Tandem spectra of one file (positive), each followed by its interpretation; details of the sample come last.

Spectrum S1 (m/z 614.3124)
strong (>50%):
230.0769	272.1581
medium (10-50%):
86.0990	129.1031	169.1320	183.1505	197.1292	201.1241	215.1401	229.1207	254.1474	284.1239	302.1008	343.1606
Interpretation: Likely formula C26H43N7O10 ([M+H]+, ion C26H44N7O10+). A better scan would help confirm this. Confidence 0.79. Elutes at 3.2 min.
Peak assignments: 129.1031 C6H13N2O+; 197.1292 C10H17N2O2+; 201.1241 C9H17N2O3+; 215.1401 C10H19N2O3+; 229.1207 C11H13N6+; 230.0769 C8H12N3O5+; 272.1581 C7H22N5O6+; 284.1239 C12H18N3O5+

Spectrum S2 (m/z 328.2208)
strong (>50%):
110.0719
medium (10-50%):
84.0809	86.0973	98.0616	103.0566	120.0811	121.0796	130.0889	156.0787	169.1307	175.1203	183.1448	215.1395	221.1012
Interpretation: Tentative composition C16H30N3O4+. A better scan would help confirm this. Confidence 0.74. Elutes at 3.1 min.
Peak assignments: 84.0809 C5H10N+; 86.0973 C5H12N+; 110.0719 C5H8N3+; 120.0811 C8H10N+; 215.1395 C10H19N2O3+

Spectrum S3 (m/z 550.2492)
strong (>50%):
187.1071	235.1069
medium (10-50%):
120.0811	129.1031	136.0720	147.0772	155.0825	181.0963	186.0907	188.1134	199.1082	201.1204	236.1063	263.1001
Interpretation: Likely formula C25H35N5O9 ([M+H]+, ion C25H36N5O9+). A better scan would help confirm this. Confidence 0.89. Elutes at 3.0 min.
Ranked candidates for C25H35N5O9 [M+H]+: CC(NC(=O)C1CCCN1C(=O)C(NC(=O)C(Cc1ccccc1)NC(=O)C(N)CC(=O)O)C(C)O)C(=O)O (in silico) 17%; not listed 83%
Peak assignments: 120.0811 C8H10N+; 129.1031 C6H13N2O+; 136.0720 C3H10N3O3+; 147.0772 C5H11N2O3+; 155.0825 C7H11N2O2+; 186.0907 C12H12NO+; 187.1071 C8H15N2O3+; 188.1134 C6H14N5O2+; 199.1082 C9H15N2O3+; 235.1069 C12H15N2O3+; 236.1063 C16H14NO+

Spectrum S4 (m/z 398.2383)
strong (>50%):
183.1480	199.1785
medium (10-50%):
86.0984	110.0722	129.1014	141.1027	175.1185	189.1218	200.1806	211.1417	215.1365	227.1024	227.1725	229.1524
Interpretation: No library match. Formula: undetermined. Low-mass fragments fit 141.1027 C7H13N2O+. Elutes at 3.2 min.

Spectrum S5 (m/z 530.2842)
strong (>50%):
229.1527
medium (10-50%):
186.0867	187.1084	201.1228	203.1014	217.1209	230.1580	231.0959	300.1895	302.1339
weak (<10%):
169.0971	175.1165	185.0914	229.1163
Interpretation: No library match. Formula: undetermined. Elutes at 3.0 min.

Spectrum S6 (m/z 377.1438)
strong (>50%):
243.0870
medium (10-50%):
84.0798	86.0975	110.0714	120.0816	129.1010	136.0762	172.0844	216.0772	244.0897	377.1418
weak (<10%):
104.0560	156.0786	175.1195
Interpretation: [M+H]+ of C17H20N4O6; best candidate, uncertain: Riboflavin, Cc1cc2nc3c(=O)[nH]c(=O)nc-3n(CC(O)C(O)C(O)CO)c2cc1C. Class: Pteridines and derivatives. Confidence 0.61. Elutes at 3.2 min.
Ranked candidates for C17H20N4O6 [M+H]+: Riboflavin, Cc1cc2nc3c(=O)[nH]c(=O)nc-3n(CC(O)C(O)C(O)CO)c2cc1C 61%; Cc1cc2nc(-c3nnco3)c(=O)n(CC(O)C(O)C(O)CO)c2cc1C 8%; Cc1cc2nc3[nH]c(=O)n(CC(O)C(O)C(O)CO)c(=O)c3nc2cc1C 7%; Cc1cccc2c1nc1c(=O)n(C)c(=O)nc-1n2CC(O)C(O)C(O)CO 4%; not listed 20%
Peak assignments: 84.0798 C5H10N+; 110.0714 C5H8N3+; 120.0816 C8H10N+; 136.0762 C8H10NO+; 175.1195 C6H15N4O2+; 216.0772 C11H10N3O2+; 377.1418 C17H21N4O6+ (precursor)

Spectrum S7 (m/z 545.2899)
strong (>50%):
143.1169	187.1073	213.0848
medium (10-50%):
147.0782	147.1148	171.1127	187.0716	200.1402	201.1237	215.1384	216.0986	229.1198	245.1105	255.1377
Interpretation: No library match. Formula: undetermined. Elutes at 3.1 min.

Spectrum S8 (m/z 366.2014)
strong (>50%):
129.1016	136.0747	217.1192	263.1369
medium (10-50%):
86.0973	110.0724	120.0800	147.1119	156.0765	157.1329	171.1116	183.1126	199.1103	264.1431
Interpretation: Tentative composition C18H28N3O5+. A better scan would help confirm this. Confidence 0.82. Elutes at 3.1 min.
Ranked candidates for C18H27N3O5 [M+H]+: Leu-Ala-Tyr, CC(C)CC(N)C(=O)NC(C)C(=O)NC(Cc1ccc(O)cc1)C(=O)O 7%; Ile-Ala-Tyr, CCC(C)C(N)C(=O)NC(C)C(=O)NC(Cc1ccc(O)cc1)C(=O)O 7%; Ala-Leu-Tyr, CC(C)CC(NC(=O)C(C)N)C(=O)NC(Cc1ccc(O)cc1)C(=O)O 5%; Ala-Ile-Tyr, CCC(C)C(NC(=O)C(C)N)C(=O)NC(Cc1ccc(O)cc1)C(=O)O 4%; Tyr-Ala-Ile, CCC(C)C(NC(=O)C(C)NC(=O)C(N)Cc1ccc(O)cc1)C(=O)O 3%; not listed 74%
Peak assignments: 86.0973 C5H12N+; 120.0800 C8H10N+; 129.1016 C6H13N2O+; 147.1119 C6H15N2O2+; 156.0765 C6H10N3O2+; 157.1329 C8H17N2O+; 183.1126 C9H15N2O2+; 199.1103 C12H13N3+•; 217.1192 C9H17N2O4+

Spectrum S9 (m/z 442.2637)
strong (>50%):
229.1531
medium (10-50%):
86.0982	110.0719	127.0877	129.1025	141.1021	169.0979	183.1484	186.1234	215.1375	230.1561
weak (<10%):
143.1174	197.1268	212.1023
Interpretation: Likely formula C20H35N5O6 ([M+H]+, ion C20H36N5O6+). Confidence 0.89. Elutes at 3.2 min.
Ranked candidates for C20H35N5O6 [M+H]+: CCC(C)C(NC(=O)C1CCCN1C(=O)C(NC(=O)C(N)CC(N)=O)C(C)C)C(=O)O (in silico) 11%; CC(C)CC(NC(=O)C1CCCN1C(=O)C(NC(=O)C(N)CC(N)=O)C(C)C)C(=O)O (in silico) 7%; not listed 82%
Peak assignments: 110.0719 C5H8N3+; 127.0877 C6H11N2O+; 129.1025 C6H13N2O+; 141.1021 C7H13N2O+; 143.1174 C7H15N2O+; 169.0979 C8H13N2O2+; 183.1484 C10H19N2O+; 186.1234 C8H16N3O2+; 212.1023 C9H14N3O3+

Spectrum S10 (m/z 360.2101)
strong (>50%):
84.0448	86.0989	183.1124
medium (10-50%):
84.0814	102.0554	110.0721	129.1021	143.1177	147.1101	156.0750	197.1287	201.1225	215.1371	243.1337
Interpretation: Likely formula C16H29N3O6 ([M+H]+, ion C16H30N3O6+). A better scan would help confirm this. Confidence 0.78. Elutes at 3.1 min.
Peak assignments: 84.0448 C4H6NO+; 84.0814 C5H10N+; 102.0554 C4H8NO2+; 110.0721 C5H8N3+; 129.1021 C6H13N2O+; 143.1177 C7H15N2O+; 183.1124 C9H15N2O2+; 197.1287 C10H17N2O2+; 201.1225 C9H17N2O3+; 243.1337 C11H19N2O4+

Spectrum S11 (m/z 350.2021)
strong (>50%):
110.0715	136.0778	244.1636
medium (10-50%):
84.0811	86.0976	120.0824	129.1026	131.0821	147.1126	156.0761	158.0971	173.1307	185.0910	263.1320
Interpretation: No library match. Formula: undetermined. Low-mass fragments fit 158.0971 C11H12N+, 156.0761 C6H10N3O2+, 147.1126 C6H15N2O2+, 129.1026 C6H13N2O+, 84.0811 C5H10N+. Elutes at 3.2 min.

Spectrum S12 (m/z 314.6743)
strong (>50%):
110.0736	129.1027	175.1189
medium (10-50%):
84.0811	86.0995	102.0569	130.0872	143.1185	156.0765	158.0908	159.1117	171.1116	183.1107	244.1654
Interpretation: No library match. Formula: undetermined. Low-mass fragments fit 84.0811 C5H10N+. Elutes at 3.0 min.

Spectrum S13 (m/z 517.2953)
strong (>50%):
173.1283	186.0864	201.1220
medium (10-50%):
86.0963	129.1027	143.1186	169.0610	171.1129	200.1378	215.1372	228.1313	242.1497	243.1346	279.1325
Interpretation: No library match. Formula: undetermined. Low-mass fragments fit 143.1186 C7H15N2O+, 129.1027 C6H13N2O+, 86.0963 C5H12N+. Elutes at 3.0 min.

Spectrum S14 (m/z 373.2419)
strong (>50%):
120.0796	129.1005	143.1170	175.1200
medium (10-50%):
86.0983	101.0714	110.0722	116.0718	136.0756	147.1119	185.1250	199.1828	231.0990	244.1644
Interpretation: Likely formula C17H32N4O5 ([M+H]+, ion C17H33N4O5+). A better scan would help confirm this. Confidence 0.91. Elutes at 3.1 min.
Peak assignments: 101.0714 C4H9N2O+; 110.0722 C5H8N3+; 136.0756 C8H10NO+; 143.1170 C7H15N2O+; 147.1119 C6H15N2O2+; 231.0990 C9H15N2O5+; 244.1644 C11H22N3O3+

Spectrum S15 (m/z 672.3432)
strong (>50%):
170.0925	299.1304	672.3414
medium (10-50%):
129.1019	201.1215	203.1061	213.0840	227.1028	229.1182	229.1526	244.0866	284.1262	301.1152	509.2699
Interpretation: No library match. Formula: undetermined. Elutes at 3.1 min.

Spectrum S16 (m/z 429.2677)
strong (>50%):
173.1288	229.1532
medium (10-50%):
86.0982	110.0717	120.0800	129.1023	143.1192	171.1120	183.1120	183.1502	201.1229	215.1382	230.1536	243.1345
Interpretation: Likely formula C20H36N4O6 ([M+H]+, ion C20H37N4O6+). Confidence 0.81. Elutes at 3.2 min.
Peak assignments: 110.0717 C5H8N3+; 120.0800 C8H10N+; 129.1023 C6H13N2O+; 171.1120 C8H15N2O2+; 173.1288 C8H17N2O2+; 183.1120 C9H15N2O2+; 183.1502 C10H19N2O+; 201.1229 C9H17N2O3+; 215.1382 C10H19N2O3+; 243.1345 C11H19N2O4+

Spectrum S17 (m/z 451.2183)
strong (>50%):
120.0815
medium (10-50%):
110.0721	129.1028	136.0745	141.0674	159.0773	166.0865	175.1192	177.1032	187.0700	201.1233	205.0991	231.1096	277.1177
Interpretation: Likely formula C21H30N4O7 ([M+H]+, ion C21H31N4O7+). Confidence 0.77. Elutes at 3.1 min.
Peak assignments: 110.0721 C5H8N3+; 120.0815 C8H10N+; 129.1028 C6H13N2O+; 136.0745 C6H8N4+•; 159.0773 C6H11N2O3+; 166.0865 C9H12NO2+; 175.1192 C6H15N4O2+; 177.1032 C10H13N2O+; 201.1233 C9H17N2O3+; 231.1096 C8H15N4O4+; 277.1177 C14H17N2O4+

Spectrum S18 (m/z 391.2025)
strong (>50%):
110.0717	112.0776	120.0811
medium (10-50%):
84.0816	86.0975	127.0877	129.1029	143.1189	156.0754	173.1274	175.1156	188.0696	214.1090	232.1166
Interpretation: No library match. Formula: undetermined. Low-mass fragments fit 143.1189 C7H15N2O+, 129.1029 C6H13N2O+, 120.0811 C8H10N+, 84.0816 C5H10N+. Elutes at 3.2 min.

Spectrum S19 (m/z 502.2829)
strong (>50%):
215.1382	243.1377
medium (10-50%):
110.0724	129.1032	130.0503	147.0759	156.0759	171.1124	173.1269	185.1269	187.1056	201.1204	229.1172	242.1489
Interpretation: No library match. Formula: undetermined. Low-mass fragments fit 156.0759 C6H10N3O2+, 147.0759 C5H11N2O3+, 130.0503 C5H8NO3+, 129.1032 C6H13N2O+. Elutes at 3.1 min.

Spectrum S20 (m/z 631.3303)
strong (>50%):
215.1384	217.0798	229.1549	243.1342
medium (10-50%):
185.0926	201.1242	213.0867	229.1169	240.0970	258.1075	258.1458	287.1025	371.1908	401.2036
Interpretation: Likely formula C27H46N6O11 ([M+H]+, ion C27H47N6O11+). A better scan would help confirm this. Confidence 0.73. Elutes at 3.1 min.
Peak assignments: 185.0926 C8H13N2O3+; 201.1242 C9H17N2O3+; 213.0867 C9H13N2O4+; 215.1384 C10H19N2O3+; 217.0798 C6H11N5O4+•; 229.1169 C8H15N5O3+•; 229.1549 C11H21N2O3+; 240.0970 C10H14N3O4+; 258.1458 C11H20N3O4+

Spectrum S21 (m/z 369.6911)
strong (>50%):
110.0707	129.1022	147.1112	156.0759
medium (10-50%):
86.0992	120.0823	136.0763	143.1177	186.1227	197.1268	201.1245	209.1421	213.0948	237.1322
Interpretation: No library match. Formula: undetermined. Low-mass fragments fit 156.0759 C6H10N3O2+, 136.0763 C8H10NO+, 110.0707 C5H8N3+. Elutes at 3.3 min.

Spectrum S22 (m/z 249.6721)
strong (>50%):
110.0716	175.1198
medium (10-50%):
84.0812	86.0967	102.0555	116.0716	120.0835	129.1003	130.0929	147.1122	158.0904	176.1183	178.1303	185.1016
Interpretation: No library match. Formula: undetermined. Elutes at 3.2 min.

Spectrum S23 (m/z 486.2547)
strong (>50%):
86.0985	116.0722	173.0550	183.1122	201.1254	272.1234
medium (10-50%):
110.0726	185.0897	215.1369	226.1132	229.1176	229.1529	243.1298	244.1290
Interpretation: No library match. Formula: undetermined. Low-mass fragments fit 173.0550 C6H9N2O4+. Elutes at 3.0 min.

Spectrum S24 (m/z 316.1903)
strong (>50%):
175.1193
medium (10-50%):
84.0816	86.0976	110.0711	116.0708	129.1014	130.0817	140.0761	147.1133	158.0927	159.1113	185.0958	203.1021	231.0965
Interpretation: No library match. Formula: undetermined. Low-mass fragments fit 116.0708 C5H10NO2+, 110.0711 C5H8N3+, 84.0816 C5H10N+. Elutes at 3.1 min.

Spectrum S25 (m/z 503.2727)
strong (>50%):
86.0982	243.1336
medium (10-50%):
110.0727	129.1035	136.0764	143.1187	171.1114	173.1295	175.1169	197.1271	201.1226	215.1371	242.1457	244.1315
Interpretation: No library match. Formula: undetermined. Low-mass fragments fit 143.1187 C7H15N2O+, 136.0764 C8H10NO+. Elutes at 3.3 min.

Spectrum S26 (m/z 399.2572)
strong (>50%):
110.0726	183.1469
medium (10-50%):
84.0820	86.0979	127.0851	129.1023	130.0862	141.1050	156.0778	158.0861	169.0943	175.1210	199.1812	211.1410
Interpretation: Tentative composition C19H35N4O5+. A better scan would help confirm this. Elutes at 3.2 min.

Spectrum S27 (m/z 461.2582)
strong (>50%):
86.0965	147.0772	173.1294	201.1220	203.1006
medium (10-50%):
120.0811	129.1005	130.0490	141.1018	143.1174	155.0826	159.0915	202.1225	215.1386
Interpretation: Likely formula C20H36N4O8 ([M+H]+, ion C20H37N4O8+). A better scan would help confirm this. Confidence 0.76. Elutes at 3.1 min.
Ranked candidates for C20H36N4O8 [M+H]+: CC(C)CC(NC(=O)C(NC(=O)C(NC(=O)C(N)CCC(=O)O)C(C)C)C(C)O)C(=O)O (in silico) 6%; CCC(C)C(NC(=O)C(NC(=O)C(NC(=O)C(N)CCC(=O)O)C(C)C)C(C)O)C(=O)O (in silico) 4%; not listed 90%
Peak assignments: 86.0965 C5H12N+; 120.0811 C8H10N+; 141.1018 C7H13N2O+; 143.1174 C7H15N2O+; 147.0772 C5H11N2O3+; 159.0915 C10H11N2+; 173.1294 C8H17N2O2+; 215.1386 C10H19N2O3+

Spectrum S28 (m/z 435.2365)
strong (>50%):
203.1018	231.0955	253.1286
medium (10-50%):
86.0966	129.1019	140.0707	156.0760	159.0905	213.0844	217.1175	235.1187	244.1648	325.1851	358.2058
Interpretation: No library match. Formula: undetermined. Low-mass fragments fit 156.0760 C6H10N3O2+, 86.0966 C5H12N+. Elutes at 3.0 min.

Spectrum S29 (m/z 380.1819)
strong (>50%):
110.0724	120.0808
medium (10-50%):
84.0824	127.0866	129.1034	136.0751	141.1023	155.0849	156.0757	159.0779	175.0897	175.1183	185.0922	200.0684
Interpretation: Tentative composition C18H26N3O6+. A better scan would help confirm this. Confidence 0.74. Elutes at 3.2 min.
Ranked candidates for C18H25N3O6 [M+H]+: Val-Asp-Phe, CC(C)C(N)C(=O)NC(CC(=O)O)C(=O)NC(Cc1ccccc1)C(=O)O 10%; Asp-Val-Phe, CC(C)C(NC(=O)C(N)CC(=O)O)C(=O)NC(Cc1ccccc1)C(=O)O 5%; not listed 85%
Peak assignments: 120.0808 C8H10N+; 127.0866 C6H11N2O+; 136.0751 C8H10NO+; 141.1023 C7H13N2O+; 155.0849 C12H11+; 185.0922 C8H13N2O3+; 200.0684 C9H12O5+•

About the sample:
Organism or sample type: Mus musculus
Instrument: maXis 4G
Run details: extract: methanol-water (7:3); material: jejunum; treatment: glycocholic acid gavage
Project: Bile acids gavage experiment
Accession: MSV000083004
